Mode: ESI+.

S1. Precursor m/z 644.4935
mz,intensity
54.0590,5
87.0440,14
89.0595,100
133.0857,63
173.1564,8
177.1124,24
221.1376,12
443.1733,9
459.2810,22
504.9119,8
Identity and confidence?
C32H70NO11+; most likely C32H66O11 as [M+NH4]+. No structure assigned. Likely class: Organooxygen compounds. Eluted at 8.2 min.
Possible structures for C32H66O11 [M+NH4]+ (probability): CCCCCCCCCCCCOCCOCCOCCOCCOCCOCCOCCOCCOCCOCCO: 37%; CC(C)CC(C)CC(CC(C)C)OCCOCCOCCOCCOCCOCCOCCOCCOCCOCCO: 6%; CCCCCCCCCCC(C)OCCOCCOCCOCCOCCOCCOCCOCCOCCOCCO (in silico): 4%; none of these: 53%
Peak assignments: 87.0440: C4H7O2+; 89.0595: C4H9O2+; 133.0857: C6H13O3+; 177.1124: C8H17O4+; 221.1376: C10H21O5+; 459.2810: C20H43O11+

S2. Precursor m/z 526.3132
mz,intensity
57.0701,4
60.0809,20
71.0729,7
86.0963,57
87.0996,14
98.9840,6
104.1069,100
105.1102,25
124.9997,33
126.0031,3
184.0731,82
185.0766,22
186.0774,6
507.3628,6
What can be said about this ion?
Tentatively the lipid PC 16:0;O (C24H48NO9P, [M+H]+). Eluted at 8.2 min.
Peak assignments: 57.0701: C4H9+; 60.0809: C3H10N+; 86.0963: C5H12N+; 98.9840: H4O4P+; 104.1069: C5H14NO+; 124.9997: C2H6O4P+; 184.0731: C5H15NO4P+

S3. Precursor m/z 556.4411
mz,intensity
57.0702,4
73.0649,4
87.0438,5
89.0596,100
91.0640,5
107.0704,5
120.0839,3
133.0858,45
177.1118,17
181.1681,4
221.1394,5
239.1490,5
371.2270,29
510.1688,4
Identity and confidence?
[M+NH4]+ of C28H58O9; probably Octaethylene glycol monododecyl ether, CCCCCCCCCCCCOCCOCCOCCOCCOCCOCCOCCOCCO or a near isomer. Eluted at 8.2 min.
Possible structures for C28H58O9 [M+NH4]+ (probability): Octaethylene glycol monododecyl ether, CCCCCCCCCCCCOCCOCCOCCOCCOCCOCCOCCOCCO: 73%; none of these: 27%
Peak assignments: 73.0649: C4H9O+; 87.0438: C4H7O2+; 89.0596: C4H9O2+; 107.0704: C4H11O3+; 133.0858: C6H13O3+; 177.1118: C8H17O4+; 239.1490: C10H23O6+; 371.2270: C16H35O9+

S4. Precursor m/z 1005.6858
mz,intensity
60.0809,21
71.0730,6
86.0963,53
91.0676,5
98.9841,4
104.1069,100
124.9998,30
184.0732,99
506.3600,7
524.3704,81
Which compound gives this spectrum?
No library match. No confident formula. Low-mass fragments fit 104.1069 C5H14NO+, 86.0963 C5H12N+, 60.0809 C3H10N+. Eluted at 8.2 min.

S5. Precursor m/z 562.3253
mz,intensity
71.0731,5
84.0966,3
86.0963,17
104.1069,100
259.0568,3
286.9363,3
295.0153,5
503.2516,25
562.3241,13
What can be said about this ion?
Tentatively the lipid LPC 18:0 (C26H54NO7P, [M+K]+). Eluted at 8.2 min.
Peak assignments: 86.0963: C5H12N+; 104.1069: C5H14NO+; 503.2516: C23H45KO7P+ loss of C3H9N; 562.3241: C26H54KNO7P+ (precursor)

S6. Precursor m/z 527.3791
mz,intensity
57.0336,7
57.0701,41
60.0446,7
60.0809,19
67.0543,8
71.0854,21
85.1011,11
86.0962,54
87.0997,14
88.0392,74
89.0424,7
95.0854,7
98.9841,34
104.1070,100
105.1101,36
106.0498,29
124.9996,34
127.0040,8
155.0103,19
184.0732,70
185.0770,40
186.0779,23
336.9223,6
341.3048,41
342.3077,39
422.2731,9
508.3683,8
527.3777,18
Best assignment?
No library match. No confident formula. Low-mass fragments fit 106.0498 C3H8NO3+, 104.1070 C5H14NO+, 95.0854 C7H11+, 88.0392 C3H6NO2+, 86.0962 C5H12N+, 85.1011 C6H13+, 71.0854 C5H11+, 67.0543 C5H7+, 60.0809 C3H10N+, 60.0446 C2H6NO+, 57.0701 C4H9+, 57.0336 C3H5O+. Eluted at 8.2 min.

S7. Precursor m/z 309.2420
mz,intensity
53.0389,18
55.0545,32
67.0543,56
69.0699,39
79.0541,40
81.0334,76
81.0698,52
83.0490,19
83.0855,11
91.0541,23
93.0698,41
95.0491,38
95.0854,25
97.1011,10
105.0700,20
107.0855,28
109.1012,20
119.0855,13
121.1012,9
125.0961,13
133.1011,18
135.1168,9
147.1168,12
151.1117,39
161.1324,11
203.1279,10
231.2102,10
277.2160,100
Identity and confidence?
Tentatively the lipid FA 18:3;O methyl ester (C19H32O3, [M+H]+). Eluted at 8.3 min.
Peak assignments: 53.0389: C4H5+; 55.0545: C4H7+; 67.0543: C5H7+; 69.0699: C5H9+; 79.0541: C6H7+; 81.0334: C5H5O+; 81.0698: C6H9+; 83.0490: C5H7O+; 83.0855: C6H11+; 91.0541: C7H7+; 93.0698: C7H9+; 95.0491: C6H7O+; 95.0854: C7H11+; 97.1011: C7H13+; 105.0700: C8H9+; 107.0855: C8H11+; 109.1012: C8H13+; 119.0855: C9H11+; 121.1012: C9H13+; 125.0961: C8H13O+; 133.1011: C10H13+; 135.1168: C10H15+; 147.1168: C11H15+; 151.1117: C10H15O+; 161.1324: C12H17+; 231.2102: C17H27+ loss of C2H6O3; 277.2160: C18H29O2+ loss of CH4O

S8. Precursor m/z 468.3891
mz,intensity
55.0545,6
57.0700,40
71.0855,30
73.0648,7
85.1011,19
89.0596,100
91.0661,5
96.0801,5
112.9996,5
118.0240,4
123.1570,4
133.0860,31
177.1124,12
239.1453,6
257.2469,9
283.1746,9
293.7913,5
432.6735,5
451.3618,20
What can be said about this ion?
Tentatively Hexaethylene glycol monododecyl ether, CCCCCCCCCCCCOCCOCCOCCOCCOCCOCCO or a related isomer (C24H50O7, [M+NH4]+). Eluted at 8.3 min.
Possible structures for C24H50O7 [M+NH4]+ (probability): Hexaethylene glycol monododecyl ether, CCCCCCCCCCCCOCCOCCOCCOCCOCCOCCO: 55%; none of these: 45%
Peak assignments: 55.0545: C4H7+; 57.0700: C4H9+; 71.0855: C5H11+; 73.0648: C4H9O+; 85.1011: C6H13+; 257.2469: C16H33O2+; 283.1746: C12H27O7+; 451.3618: C24H51O7+ loss of NH3

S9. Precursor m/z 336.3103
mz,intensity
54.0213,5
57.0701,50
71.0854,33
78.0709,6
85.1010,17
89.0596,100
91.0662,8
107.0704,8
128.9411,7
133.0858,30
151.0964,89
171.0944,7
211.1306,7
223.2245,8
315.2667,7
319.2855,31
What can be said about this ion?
[M+NH4]+ of C18H38O4; probably Triethylene Glycol Monododecyl Ether, CCCCCCCCCCCCOCCOCCOCCO or a near isomer. Eluted at 8.3 min.
Possible structures for C18H38O4 [M+NH4]+ (probability): Triethylene Glycol Monododecyl Ether, CCCCCCCCCCCCOCCOCCOCCO: 77%; 2-[2-[2-(10-methylundecoxy)ethoxy]ethoxy]ethanol, CC(C)CCCCCCCCCOCCOCCOCCO: 3%; none of these: 20%
Peak assignments: 57.0701: C4H9+; 71.0854: C5H11+; 85.1010: C6H13+; 107.0704: C4H11O3+; 151.0964: C6H15O4+

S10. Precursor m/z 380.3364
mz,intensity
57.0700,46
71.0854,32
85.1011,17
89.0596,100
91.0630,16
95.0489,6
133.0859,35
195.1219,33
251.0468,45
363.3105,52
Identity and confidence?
Tentatively 3,6,9,12-Tetraoxatetracosan-1-ol, CCCCCCCCCCCCOCCOCCOCCOCCO or a related isomer (C20H42O5, [M+NH4]+). Eluted at 8.3 min.
Possible structures for C20H42O5 [M+NH4]+ (probability): 3,6,9,12-Tetraoxatetracosan-1-ol, CCCCCCCCCCCCOCCOCCOCCOCCO: 70%; 2-[2-[2-[2-(5-methylundecoxy)ethoxy]ethoxy]ethoxy]ethanol, CCCCCCC(C)CCCCOCCOCCOCCOCCO: 3%; none of these: 27%
Peak assignments: 57.0700: C4H9+; 71.0854: C5H11+; 85.1011: C6H13+; 95.0489: C6H7O+; 195.1219: C8H19O5+; 363.3105: C20H43O5+ loss of NH3

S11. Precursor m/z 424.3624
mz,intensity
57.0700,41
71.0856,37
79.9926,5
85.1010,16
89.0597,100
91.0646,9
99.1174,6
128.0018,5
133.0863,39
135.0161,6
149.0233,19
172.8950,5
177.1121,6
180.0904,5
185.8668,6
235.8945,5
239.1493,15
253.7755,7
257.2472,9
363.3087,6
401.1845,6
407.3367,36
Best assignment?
[M+NH4]+ of C22H46O6; probably Laureth-5, CCCCCCCCCCCCOCCOCCOCCOCCOCCO or a near isomer. Likely class: Organooxygen compounds. Eluted at 8.3 min.
Possible structures for C22H46O6 [M+NH4]+ (probability): Laureth-5, CCCCCCCCCCCCOCCOCCOCCOCCOCCO: 73%; none of these: 27%
Peak assignments: 57.0700: C4H9+; 71.0856: C5H11+; 85.1010: C6H13+; 99.1174: C7H15+; 239.1493: C10H23O6+; 407.3367: C22H47O6+ loss of NH3

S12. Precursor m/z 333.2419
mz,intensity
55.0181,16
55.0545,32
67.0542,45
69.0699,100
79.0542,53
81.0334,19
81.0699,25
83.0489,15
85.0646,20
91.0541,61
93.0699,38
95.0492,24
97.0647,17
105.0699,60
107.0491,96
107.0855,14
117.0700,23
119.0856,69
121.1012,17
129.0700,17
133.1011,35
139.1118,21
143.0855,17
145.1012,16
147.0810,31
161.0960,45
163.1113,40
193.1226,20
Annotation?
Tentatively the lipid FA 20:5;O methyl ester (C21H32O3, [M+H]+). Eluted at 8.3 min.
Peak assignments: 55.0181: C3H3O+; 55.0545: C4H7+; 67.0542: C5H7+; 69.0699: C5H9+; 79.0542: C6H7+; 81.0334: C5H5O+; 81.0699: C6H9+; 83.0489: C5H7O+; 85.0646: C5H9O+; 91.0541: C7H7+; 93.0699: C7H9+; 95.0492: C6H7O+; 97.0647: C6H9O+; 105.0699: C8H9+; 107.0491: C7H7O+; 107.0855: C8H11+; 117.0700: C9H9+; 119.0856: C9H11+; 121.1012: C9H13+; 129.0700: C10H9+; 133.1011: C10H13+; 139.1118: C9H15O+; 143.0855: C11H11+; 145.1012: C11H13+; 147.0810: C10H11O+; 161.0960: C11H13O+; 163.1113: C11H15O+; 193.1226: C12H17O2+

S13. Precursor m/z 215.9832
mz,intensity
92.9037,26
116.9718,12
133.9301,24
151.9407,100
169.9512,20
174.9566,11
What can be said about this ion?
Likely inorganic or metal-containing ion. Eluted at 8.3 min.

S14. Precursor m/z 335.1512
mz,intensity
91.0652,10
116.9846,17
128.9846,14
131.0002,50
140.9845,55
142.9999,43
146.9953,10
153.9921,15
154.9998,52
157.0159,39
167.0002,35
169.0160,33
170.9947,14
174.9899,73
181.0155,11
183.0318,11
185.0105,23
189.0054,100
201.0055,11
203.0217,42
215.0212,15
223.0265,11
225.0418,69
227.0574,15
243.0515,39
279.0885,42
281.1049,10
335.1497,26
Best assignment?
Reads as nickel adduct ion (NiC18H29O2+). Eluted at 8.3 min.

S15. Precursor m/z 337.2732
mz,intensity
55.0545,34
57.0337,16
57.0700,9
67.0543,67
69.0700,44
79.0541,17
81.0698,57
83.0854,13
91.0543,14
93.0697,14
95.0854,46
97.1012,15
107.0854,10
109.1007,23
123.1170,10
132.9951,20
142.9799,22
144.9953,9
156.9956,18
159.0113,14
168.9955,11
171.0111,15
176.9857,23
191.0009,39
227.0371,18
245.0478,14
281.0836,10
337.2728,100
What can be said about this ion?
Likely the lipid MG 18:2 (C21H38O4, [M+H-H2O]+). Eluted at 8.3 min.
Peak assignments: 55.0545: C4H7+; 57.0337: C3H5O+; 57.0700: C4H9+; 67.0543: C5H7+; 69.0700: C5H9+; 79.0541: C6H7+; 81.0698: C6H9+; 83.0854: C6H11+; 91.0543: C7H7+; 93.0697: C7H9+; 95.0854: C7H11+; 97.1012: C7H13+; 107.0854: C8H11+; 109.1007: C8H13+; 123.1170: C9H15+; 337.2728: C21H37O3+ (precursor)

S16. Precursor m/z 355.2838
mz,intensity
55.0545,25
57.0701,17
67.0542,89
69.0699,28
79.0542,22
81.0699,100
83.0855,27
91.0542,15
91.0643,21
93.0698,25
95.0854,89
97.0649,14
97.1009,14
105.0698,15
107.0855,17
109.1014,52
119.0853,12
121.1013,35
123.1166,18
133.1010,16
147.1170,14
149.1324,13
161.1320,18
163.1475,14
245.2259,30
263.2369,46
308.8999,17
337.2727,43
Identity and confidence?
C21H39O4+; most likely C21H38O4 as [M+H]+. No structure assigned. Eluted at 8.3 min.
Peak assignments: 55.0545: C4H7+; 57.0701: C4H9+; 67.0542: C5H7+; 69.0699: C5H9+; 79.0542: C6H7+; 81.0699: C6H9+; 83.0855: C6H11+; 91.0542: C7H7+; 93.0698: C7H9+; 95.0854: C7H11+; 97.0649: C6H9O+; 97.1009: C7H13+; 105.0698: C8H9+; 107.0855: C8H11+; 109.1014: C8H13+; 119.0853: C9H11+; 121.1013: C9H13+; 123.1166: C9H15+; 133.1010: C10H13+; 147.1170: C11H15+; 149.1324: C11H17+; 161.1320: C12H17+; 163.1475: C12H19+; 245.2259: C18H29+; 263.2369: C18H31O+ loss of C3H8O3; 337.2727: C21H37O3+ loss of H2O

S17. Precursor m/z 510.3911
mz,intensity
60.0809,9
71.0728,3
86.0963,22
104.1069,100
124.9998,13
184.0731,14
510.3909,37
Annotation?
C26H57NO6P+; most likely C26H56NO6P as [M+H]+. No structure assigned. Eluted at 8.4 min.
Peak assignments: 60.0809: C3H10N+; 86.0963: C5H12N+; 104.1069: C5H14NO+; 124.9998: C2H6O4P+; 184.0731: C5H15NO4P+; 510.3909: C26H57NO6P+ (precursor)

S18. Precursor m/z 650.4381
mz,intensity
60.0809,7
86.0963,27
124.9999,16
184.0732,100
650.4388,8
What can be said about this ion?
Likely the lipid PC 25:1;O (C33H65NO9P, [M]+). Eluted at 8.4 min.
Peak assignments: 60.0809: C3H10N+; 86.0963: C5H12N+; 124.9999: C2H6O4P+; 184.0732: C5H15NO4P+; 650.4388: C33H65NO9P+ (precursor)

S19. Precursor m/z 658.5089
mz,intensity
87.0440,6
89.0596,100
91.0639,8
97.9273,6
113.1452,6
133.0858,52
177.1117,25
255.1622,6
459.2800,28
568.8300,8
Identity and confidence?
C33H72NO11+; most likely C33H68O11 as [M+NH4]+. No structure assigned. Eluted at 8.4 min.
Possible structures for C33H68O11 [M+NH4]+ (probability): C13-Alcohol-10-ethoxylate, CCCCCCCCCCCCCOCCOCCOCCOCCOCCOCCOCCOCCOCCOCCO: 23%; CCCCCCCCCCCC(C)OCCOCCOCCOCCOCCOCCOCCOCCOCCOCCO: 20%; CC(C)CCCCCCCCCCOCCOCCOCCOCCOCCOCCOCCOCCOCCOCCO: 5%; none of these: 52%
Peak assignments: 87.0440: C4H7O2+; 89.0596: C4H9O2+; 133.0858: C6H13O3+; 177.1117: C8H17O4+; 459.2800: C20H43O11+

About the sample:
Species: Mus musculus
Mass spectrometer: Q Exactive
Study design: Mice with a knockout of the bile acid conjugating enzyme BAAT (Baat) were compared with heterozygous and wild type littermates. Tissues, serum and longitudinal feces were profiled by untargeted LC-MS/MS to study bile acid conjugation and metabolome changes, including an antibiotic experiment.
Genotype: wild type
Extract: 70% methanol
Material: ileum
Title: BAAT knockout mouse metabolome
Accession: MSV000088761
